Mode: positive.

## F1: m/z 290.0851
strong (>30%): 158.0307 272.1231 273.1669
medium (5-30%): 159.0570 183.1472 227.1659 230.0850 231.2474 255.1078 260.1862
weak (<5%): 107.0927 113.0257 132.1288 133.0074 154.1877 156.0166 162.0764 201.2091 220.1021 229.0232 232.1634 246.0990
Likely inorganic or metal-containing ion. A better scan would help confirm this. Confidence 0.78. RT 3.3 min.

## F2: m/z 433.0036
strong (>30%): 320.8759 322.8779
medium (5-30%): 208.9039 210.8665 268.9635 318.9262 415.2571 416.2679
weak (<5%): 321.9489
Likely inorganic or metal-containing ion. Confidence 0.65. RT 3.5 min.

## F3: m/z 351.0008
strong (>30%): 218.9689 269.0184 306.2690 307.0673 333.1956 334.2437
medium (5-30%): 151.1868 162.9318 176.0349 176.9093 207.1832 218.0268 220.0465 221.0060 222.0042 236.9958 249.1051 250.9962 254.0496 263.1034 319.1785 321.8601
Reads as salt cluster ion (C8H12O8Na5+). A better scan would help confirm this. Confidence 0.94. RT 3.5 min.

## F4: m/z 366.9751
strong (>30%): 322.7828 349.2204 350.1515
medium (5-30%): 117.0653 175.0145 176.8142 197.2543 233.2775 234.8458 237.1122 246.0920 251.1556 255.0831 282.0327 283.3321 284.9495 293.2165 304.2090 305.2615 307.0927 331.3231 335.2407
Reads as salt cluster ion (C8H12O8Na4K+). A better scan would help confirm this. Confidence 0.74. RT 3.5 min.

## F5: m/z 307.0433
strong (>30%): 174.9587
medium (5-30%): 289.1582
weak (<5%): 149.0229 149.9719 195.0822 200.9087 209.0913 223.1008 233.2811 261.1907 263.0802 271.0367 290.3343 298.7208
Ion formula probably C14H11O8+. A better scan would help confirm this. Some main peaks are unassigned, so the spectrum may be mixed. RT 3.6 min.

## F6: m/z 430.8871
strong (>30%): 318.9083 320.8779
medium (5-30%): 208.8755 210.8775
Ion formula probably C9H16Cl6O4P+. What was isolated is the M+2 isotope of that ion. RT 3.6 min.

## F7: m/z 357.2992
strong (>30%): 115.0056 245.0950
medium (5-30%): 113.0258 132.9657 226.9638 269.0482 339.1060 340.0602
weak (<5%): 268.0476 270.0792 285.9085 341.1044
Ion formula probably C21H41O4+. A better scan would help confirm this. Some main peaks are unassigned, so the spectrum may be mixed. RT 3.6 min.

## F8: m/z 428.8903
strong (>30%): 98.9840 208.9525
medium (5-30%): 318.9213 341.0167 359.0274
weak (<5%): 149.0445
[M+H]+ of C9H15Cl6O4P; probably Tris(1,3-dichloro-2-propyl) phosphate, O=P(OC(CCl)CCl)(OC(CCl)CCl)OC(CCl)CCl or a near isomer. Likely class: Organic phosphoric acids and derivatives. Confidence 0.77. RT 3.7 min.
Peak assignments: 208.9525 C3H8Cl2O4P+
Possible structures for C9H15Cl6O4P [M+H]+ (probability): Tris(1,3-dichloro-2-propyl) phosphate, O=P(OC(CCl)CCl)(OC(CCl)CCl)OC(CCl)CCl, p=0.40; other, p=0.60

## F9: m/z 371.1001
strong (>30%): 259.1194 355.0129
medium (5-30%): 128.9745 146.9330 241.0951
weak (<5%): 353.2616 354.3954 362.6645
Likely siloxane background ion. A better scan would help confirm this. Confidence 0.93. RT 3.8 min.

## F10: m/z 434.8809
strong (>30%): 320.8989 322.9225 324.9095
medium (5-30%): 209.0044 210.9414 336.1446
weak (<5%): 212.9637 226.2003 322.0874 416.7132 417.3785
Likely inorganic or metal-containing ion. A better scan would help confirm this. Confidence 0.78. RT 3.8 min.

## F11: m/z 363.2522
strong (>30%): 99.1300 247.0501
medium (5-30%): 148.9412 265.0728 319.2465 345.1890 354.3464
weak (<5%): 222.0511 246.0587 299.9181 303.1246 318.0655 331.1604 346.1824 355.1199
Ion formula probably C22H35O4+. A better scan would help confirm this. Some main peaks are unassigned, so the spectrum may be mixed. RT 3.8 min.

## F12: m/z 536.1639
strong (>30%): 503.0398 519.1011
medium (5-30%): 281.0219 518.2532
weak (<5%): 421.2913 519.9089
Likely siloxane background ion. A better scan would help confirm this. Confidence 0.93. RT 3.8 min.

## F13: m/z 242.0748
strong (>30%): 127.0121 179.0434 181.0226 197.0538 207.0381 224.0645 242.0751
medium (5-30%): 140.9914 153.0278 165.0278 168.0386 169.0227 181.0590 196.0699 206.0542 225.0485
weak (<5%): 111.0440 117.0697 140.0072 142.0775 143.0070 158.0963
Mass differences fit H2O to 224.0645, H2O + NH3 to 207.0381, CH3NO to 197.0538, CH2O2 to 196.0699. RT 3.9 min.

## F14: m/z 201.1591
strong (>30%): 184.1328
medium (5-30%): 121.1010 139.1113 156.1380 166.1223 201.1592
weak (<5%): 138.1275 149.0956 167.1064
Tentatively decanediamide, NC(=O)CCCCCCCCC(N)=O or a related isomer (C10H20N2O2, [M+H]+). Likely class: Fatty Acyls. Confidence 0.50. RT 4.0 min.
Peak assignments: 121.1010 C9H13+ (loss of CH8N2O2); 139.1113 C9H15O+ (loss of CH6N2O); 156.1380 C9H18NO+ (loss of CH3NO); 166.1223 C10H16NO+ (loss of H2O + NH3); 184.1328 C10H18NO2+ (loss of NH3); 201.1592 C10H21N2O2+ precursor
Possible structures for C10H20N2O2 [M+H]+ (probability): decanediamide, NC(=O)CCCCCCCCC(N)=O, p=0.37; 2-methylnonanediamide, CC(CCCCCCC(N)=O)C(N)=O, p=0.03; other, p=0.60

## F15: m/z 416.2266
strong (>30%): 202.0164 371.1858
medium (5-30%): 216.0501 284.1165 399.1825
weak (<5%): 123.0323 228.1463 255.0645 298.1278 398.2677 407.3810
Composition C20H34NO8+; not identified further. A better scan would help confirm this. Some main peaks are unassigned, so the spectrum may be mixed. RT 4.0 min.

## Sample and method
Source: Mus musculus
Mass spectrometer: LTQ Orbitrap Velos
Run details: method: LC-MS/MS lipidomics, positive mode, C18 150 mm; treatment: wild-type West Nile virus; material: brain cortex; time: 2 days; extract: MPLEx chloroform/methanol, lipid phase; strain: C57BL/6J
Project: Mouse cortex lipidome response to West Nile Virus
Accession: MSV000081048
